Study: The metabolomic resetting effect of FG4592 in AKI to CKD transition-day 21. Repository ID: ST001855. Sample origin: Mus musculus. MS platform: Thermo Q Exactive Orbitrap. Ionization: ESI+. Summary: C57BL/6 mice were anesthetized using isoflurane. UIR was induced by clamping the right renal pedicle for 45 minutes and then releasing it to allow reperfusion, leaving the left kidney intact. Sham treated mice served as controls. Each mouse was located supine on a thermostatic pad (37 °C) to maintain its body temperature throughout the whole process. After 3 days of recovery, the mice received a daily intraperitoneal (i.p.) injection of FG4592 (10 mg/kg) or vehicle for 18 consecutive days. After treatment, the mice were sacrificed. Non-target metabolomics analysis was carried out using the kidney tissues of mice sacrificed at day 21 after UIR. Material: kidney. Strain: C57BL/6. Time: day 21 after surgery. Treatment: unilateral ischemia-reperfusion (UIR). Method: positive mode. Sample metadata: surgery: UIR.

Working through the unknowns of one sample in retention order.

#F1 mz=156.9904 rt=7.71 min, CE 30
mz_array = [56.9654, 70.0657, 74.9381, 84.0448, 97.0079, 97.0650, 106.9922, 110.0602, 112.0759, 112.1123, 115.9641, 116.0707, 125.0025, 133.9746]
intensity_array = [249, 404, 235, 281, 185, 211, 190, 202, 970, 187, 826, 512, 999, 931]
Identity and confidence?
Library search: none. No formula scored well. The spectrum may be mixed.

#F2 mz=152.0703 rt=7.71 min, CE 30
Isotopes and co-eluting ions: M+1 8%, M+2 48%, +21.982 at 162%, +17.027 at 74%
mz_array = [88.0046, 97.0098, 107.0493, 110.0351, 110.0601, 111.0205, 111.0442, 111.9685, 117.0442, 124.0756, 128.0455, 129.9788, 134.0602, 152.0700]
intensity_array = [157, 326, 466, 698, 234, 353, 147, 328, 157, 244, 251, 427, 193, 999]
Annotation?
Likely formula C8H9NO2 ([M+H]+, ion C8H10NO2+).

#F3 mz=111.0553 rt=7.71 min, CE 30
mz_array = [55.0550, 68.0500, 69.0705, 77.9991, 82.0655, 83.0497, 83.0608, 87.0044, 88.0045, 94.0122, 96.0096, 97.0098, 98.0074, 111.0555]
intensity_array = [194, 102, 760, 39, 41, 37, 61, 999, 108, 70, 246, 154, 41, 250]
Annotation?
Tentative composition C5H7N2O+. The call may need more than this one scan. Much of the strong signal is not assigned to this ion. The spectrum may be mixed.

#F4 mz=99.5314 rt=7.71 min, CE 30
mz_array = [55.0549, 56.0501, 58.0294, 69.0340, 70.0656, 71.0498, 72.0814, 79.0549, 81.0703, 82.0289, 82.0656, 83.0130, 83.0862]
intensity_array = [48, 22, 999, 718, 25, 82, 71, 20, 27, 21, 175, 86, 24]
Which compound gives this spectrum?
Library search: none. No formula scored well. The spectrum may be mixed.

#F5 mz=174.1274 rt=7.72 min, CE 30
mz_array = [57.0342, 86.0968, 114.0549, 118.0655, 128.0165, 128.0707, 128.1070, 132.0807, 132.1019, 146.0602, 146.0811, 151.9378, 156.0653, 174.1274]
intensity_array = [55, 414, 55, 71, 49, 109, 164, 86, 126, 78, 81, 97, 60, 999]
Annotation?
Tentative composition C12H16N+. The spectrum may be mixed.

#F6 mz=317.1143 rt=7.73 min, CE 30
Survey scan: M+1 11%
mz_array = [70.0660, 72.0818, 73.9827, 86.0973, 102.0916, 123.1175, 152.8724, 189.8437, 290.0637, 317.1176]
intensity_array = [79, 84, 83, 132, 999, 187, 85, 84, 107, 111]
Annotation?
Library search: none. No formula scored well. Low-mass fragments fit 123.1175 C9H15+, 102.0916 C5H12NO+.

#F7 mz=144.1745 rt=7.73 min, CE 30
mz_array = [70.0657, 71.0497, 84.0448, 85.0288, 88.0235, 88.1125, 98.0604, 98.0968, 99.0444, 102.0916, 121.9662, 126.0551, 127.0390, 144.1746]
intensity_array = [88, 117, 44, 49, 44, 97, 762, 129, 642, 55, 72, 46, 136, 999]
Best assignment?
Tentative composition C9H22N+. Much of the strong signal is not assigned to this ion. The spectrum may be mixed.

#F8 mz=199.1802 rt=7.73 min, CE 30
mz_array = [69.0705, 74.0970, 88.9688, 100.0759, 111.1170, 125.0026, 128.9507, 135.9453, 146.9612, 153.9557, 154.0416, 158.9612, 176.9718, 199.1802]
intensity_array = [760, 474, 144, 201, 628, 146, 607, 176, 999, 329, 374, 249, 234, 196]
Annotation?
Tentative composition C11H23N2O+. Much of the strong signal is not assigned to this ion. The spectrum may be mixed.
